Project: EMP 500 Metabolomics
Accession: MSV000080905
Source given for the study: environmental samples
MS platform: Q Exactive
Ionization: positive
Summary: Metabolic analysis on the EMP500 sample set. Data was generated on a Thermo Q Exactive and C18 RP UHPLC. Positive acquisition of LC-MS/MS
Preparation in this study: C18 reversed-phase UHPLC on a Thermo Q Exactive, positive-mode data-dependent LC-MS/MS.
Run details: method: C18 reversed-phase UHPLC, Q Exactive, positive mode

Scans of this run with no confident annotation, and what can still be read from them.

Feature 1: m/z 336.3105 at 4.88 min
57.0704 / 3
89.0598 / 87
107.0704 / 6 "C4H11O3+"
133.0861 / 12
151.0966 / 100 "C6H15O4+"
152.1001 / 3
-> [M+NH4]+ of C18H38O4; probably Triethylene Glycol Monododecyl Ether, CCCCCCCCCCCCOCCOCCOCCO or a near isomer. Confidence 0.78.
Candidates for C18H38O4 [M+NH4]+, with the chance of each: Triethylene Glycol Monododecyl Ether, CCCCCCCCCCCCOCCOCCOCCO 78%; 2-[2-(2-dodecan-2-yloxyethoxy)ethoxy]ethanol, CCCCCCCCCCC(C)OCCOCCOCCO 5%; 2-[2-(2-dodecan-3-yloxyethoxy)ethoxy]ethanol, CCCCCCCCCC(CC)OCCOCCOCCO 4%; none of these 13%

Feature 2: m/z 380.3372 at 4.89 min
89.0598 / 98
107.0701 / 8 "C4H11O3+"
133.0861 / 43
151.0965 / 8 "C6H15O4+"
177.1126 / 8
195.1228 / 100 "C8H19O5+"
-> Tentatively 3,6,9,12-Tetraoxatetracosan-1-ol, CCCCCCCCCCCCOCCOCCOCCOCCO or a related isomer (C20H42O5, [M+NH4]+). Confidence 0.69.
Candidates for C20H42O5 [M+NH4]+, with the chance of each: 3,6,9,12-Tetraoxatetracosan-1-ol, CCCCCCCCCCCCOCCOCCOCCOCCO 69%; 2-[2-[2-(2-dodecan-2-yloxyethoxy)ethoxy]ethoxy]ethanol, CCCCCCCCCCC(C)OCCOCCOCCOCCO 9%; 2-[2-[2-(2-dodecan-3-yloxyethoxy)ethoxy]ethoxy]ethanol, CCCCCCCCCC(CC)OCCOCCOCCOCCO 6%; none of these 16%

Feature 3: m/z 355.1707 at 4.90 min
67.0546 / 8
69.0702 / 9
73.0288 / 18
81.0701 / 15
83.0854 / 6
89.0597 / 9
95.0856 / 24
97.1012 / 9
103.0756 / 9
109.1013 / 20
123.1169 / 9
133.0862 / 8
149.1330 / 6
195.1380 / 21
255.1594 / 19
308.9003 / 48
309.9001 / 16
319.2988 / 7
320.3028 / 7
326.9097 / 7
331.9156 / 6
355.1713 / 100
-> Low-mass fragments fit 149.1330 C11H17+, 133.0862 C6H13O3+, 123.1169 C9H15+, 109.1013 C8H13+, 103.0756 C5H11O2+, 97.1012 C7H13+, 95.0856 C7H11+, 89.0597 C4H9O2+, 83.0854 C6H11+, 81.0701 C6H9+, 73.0288 C3H5O2+, 69.0702 C5H9+, 67.0546 C5H7+.

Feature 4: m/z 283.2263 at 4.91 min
55.0548 / 41 "C4H7+"
57.0703 / 52 "C4H9+"
67.0546 / 42 "C5H7+"
69.0702 / 52 "C5H9+"
81.0700 / 83 "C6H9+"
83.0858 / 58 "C6H11+"
85.1013 / 66 "C6H13+"
89.0598 / 61
93.0700 / 31 "C7H9+"
95.0855 / 87 "C7H11+"
97.1013 / 51 "C7H13+"
107.0856 / 42 "C8H11+"
109.1015 / 49 "C8H13+"
113.0962 / 68 "C7H13O+"
121.1013 / 59 "C9H13+"
123.1173 / 38 "C9H15+"
125.0961 / 100 "C8H13O+"
135.1171 / 41 "C10H15+"
155.1067 / 74 "C9H15O2+"
231.8998 / 34
242.2840 / 79
251.2000 / 88 "C16H27O2+ loss of CH4O"
-> A weak lead: FA 16:2;O methyl ester, C17H30O3, [M+H]+. Confidence 0.59.

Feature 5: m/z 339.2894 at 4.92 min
67.0546 / 10 "C5H7+"
69.0702 / 46 "C5H9+"
81.0700 / 28 "C6H9+"
83.0857 / 30 "C6H11+"
95.0855 / 66 "C7H11+"
97.1013 / 27 "C7H13+"
107.0856 / 19 "C8H11+"
109.1014 / 100 "C8H13+"
111.0804 / 10 "C7H11O+"
111.1168 / 19 "C8H15+"
121.1011 / 34 "C9H13+"
123.1165 / 37 "C9H15+"
125.0960 / 9 "C8H13O+"
137.0962 / 24 "C9H13O+"
137.1328 / 20 "C10H17+"
149.1325 / 24 "C11H17+"
151.1484 / 44 "C11H19+"
163.1478 / 19 "C12H19+"
293.2107 / 90
303.2677 / 10 "C21H35O+ loss of 2 H2O"
321.2458 / 12
321.2778 / 82 "C21H37O2+ loss of H2O"
-> C21H39O3+; most likely C21H38O3 as [M+H]+. No structure assigned. Confidence 0.74.

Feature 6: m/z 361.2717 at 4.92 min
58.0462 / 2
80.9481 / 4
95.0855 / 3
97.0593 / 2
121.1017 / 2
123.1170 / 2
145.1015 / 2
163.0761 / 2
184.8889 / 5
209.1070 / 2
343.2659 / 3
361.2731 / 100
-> Tentative composition C23H37O3+. This scan alone may not settle the call.

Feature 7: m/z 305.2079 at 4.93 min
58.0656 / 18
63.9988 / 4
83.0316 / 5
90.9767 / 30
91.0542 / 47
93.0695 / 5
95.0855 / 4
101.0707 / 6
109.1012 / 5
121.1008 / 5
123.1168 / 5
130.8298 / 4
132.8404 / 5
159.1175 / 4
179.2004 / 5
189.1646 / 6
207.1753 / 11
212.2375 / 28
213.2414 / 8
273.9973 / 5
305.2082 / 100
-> Tentative composition C17H30NaO3+. This scan alone may not settle the call.

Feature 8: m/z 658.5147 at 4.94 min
57.0704 / 28 "C4H9+"
71.0859 / 32 "C5H11+"
73.0287 / 32 "C3H5O2+"
73.0652 / 6 "C4H9O+"
83.0858 / 2
85.1013 / 24 "C6H13+"
87.0440 / 9 "C4H7O2+"
89.0598 / 100 "C4H9O2+"
97.1014 / 5 "C7H13+"
99.1170 / 3
117.0912 / 7 "C6H13O2+"
131.0706 / 3
133.0860 / 61 "C6H13O3+"
134.0894 / 2
177.1122 / 19 "C8H17O4+"
447.3492 / 3
459.2801 / 2
-> Tentatively C13-Alcohol-10-ethoxylate, CCCCCCCCCCCCCOCCOCCOCCOCCOCCOCCOCCOCCOCCOCCO or a related isomer (C33H68O11, [M+NH4]+). Class: Organooxygen compounds. Confidence 0.51.
Candidates for C33H68O11 [M+NH4]+, with the chance of each: C13-Alcohol-10-ethoxylate, CCCCCCCCCCCCCOCCOCCOCCOCCOCCOCCOCCOCCOCCOCCO 51%; CC(C)CCCCCCCCCCOCCOCCOCCOCCOCCOCCOCCOCCOCCOCCO 5%; none of these 44%
